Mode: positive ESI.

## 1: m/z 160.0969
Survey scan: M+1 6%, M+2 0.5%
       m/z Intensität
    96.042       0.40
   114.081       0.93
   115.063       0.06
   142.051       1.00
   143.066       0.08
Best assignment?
Best ion formula, uncertain: C7H14NO3+. This scan alone may not settle the call. Much of the strong signal is not assigned to this ion. It comes off at 426 s. Energy setting: 35.

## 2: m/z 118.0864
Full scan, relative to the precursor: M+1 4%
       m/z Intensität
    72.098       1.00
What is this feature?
Best ion formula, uncertain: C5H12NO2+. This scan alone may not settle the call. Much of the strong signal is not assigned to this ion. It comes off at 429 s. Energy setting: 35.

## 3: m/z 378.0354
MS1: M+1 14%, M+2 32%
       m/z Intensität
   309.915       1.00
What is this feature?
Likely inorganic or metal-containing ion. This scan alone may not settle the call. Confidence 0.78. It comes off at 429 s. Energy setting: 35.

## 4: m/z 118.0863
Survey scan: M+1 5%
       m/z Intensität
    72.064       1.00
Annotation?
Best ion formula, uncertain: C5H12NO2+. This scan alone may not settle the call. Much of the strong signal is not assigned to this ion. It comes off at 430 s. Energy setting: 35.

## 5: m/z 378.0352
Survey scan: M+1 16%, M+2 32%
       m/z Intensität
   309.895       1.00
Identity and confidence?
Likely inorganic or metal-containing ion. This scan alone may not settle the call. Confidence 0.78. It comes off at 430 s. Energy setting: 35.

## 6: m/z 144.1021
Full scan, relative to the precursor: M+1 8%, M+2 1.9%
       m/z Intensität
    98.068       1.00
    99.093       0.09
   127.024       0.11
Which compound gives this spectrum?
Best ion formula, uncertain: C7H14NO2+. Much of the strong signal is not assigned to this ion. It comes off at 431 s. Energy setting: 35.

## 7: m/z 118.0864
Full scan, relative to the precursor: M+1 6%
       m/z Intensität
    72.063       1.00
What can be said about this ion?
Best ion formula, uncertain: C5H12NO2+. This scan alone may not settle the call. Much of the strong signal is not assigned to this ion. It comes off at 431 s. Energy setting: 35.

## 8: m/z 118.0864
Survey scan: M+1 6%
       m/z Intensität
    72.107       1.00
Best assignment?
Best ion formula, uncertain: C5H12NO2+. This scan alone may not settle the call. Much of the strong signal is not assigned to this ion. It comes off at 433 s. Energy setting: 35.

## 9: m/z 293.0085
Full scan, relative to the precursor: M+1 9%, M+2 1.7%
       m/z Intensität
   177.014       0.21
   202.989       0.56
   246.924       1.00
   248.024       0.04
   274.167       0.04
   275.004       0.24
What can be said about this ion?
Likely inorganic or metal-containing ion. This scan alone may not settle the call. Confidence 0.78. It comes off at 435 s. Energy setting: 35.

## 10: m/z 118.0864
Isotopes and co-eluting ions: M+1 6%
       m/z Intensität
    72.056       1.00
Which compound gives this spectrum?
Best ion formula, uncertain: C5H12NO2+. Confidence 0.64. It comes off at 435 s. Energy setting: 35.

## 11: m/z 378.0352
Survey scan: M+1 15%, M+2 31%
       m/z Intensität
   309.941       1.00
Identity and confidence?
Likely inorganic or metal-containing ion. This scan alone may not settle the call. Confidence 0.78. It comes off at 435 s. Energy setting: 35.

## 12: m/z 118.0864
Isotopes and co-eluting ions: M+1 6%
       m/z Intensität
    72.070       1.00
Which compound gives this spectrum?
Best ion formula, uncertain: C5H12NO2+. This scan alone may not settle the call. Much of the strong signal is not assigned to this ion. It comes off at 437 s. Energy setting: 35.

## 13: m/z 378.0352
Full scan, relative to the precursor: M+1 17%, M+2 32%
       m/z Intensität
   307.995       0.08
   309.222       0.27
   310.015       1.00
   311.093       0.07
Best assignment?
Likely inorganic or metal-containing ion. This scan alone may not settle the call. Confidence 0.78. It comes off at 444 s. Energy setting: 35.

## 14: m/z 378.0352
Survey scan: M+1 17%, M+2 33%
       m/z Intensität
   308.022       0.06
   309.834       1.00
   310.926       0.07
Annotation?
Likely inorganic or metal-containing ion. This scan alone may not settle the call. Confidence 0.78. It comes off at 449 s. Energy setting: 35.

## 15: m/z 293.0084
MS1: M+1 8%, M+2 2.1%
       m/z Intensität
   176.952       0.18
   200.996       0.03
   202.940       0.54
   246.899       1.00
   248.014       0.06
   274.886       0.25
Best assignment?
Likely inorganic or metal-containing ion. This scan alone may not settle the call. Confidence 0.78. It comes off at 468 s. Energy setting: 35.

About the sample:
Listed for the study as a whole: Jatropha curcas, blank sample
Acquired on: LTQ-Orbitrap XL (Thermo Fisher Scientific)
Run details: organism: Jatropha curcas; tissue: fruit; isolate: KDRI2022_SE15_JC0004; dev stage: stage 4
Project: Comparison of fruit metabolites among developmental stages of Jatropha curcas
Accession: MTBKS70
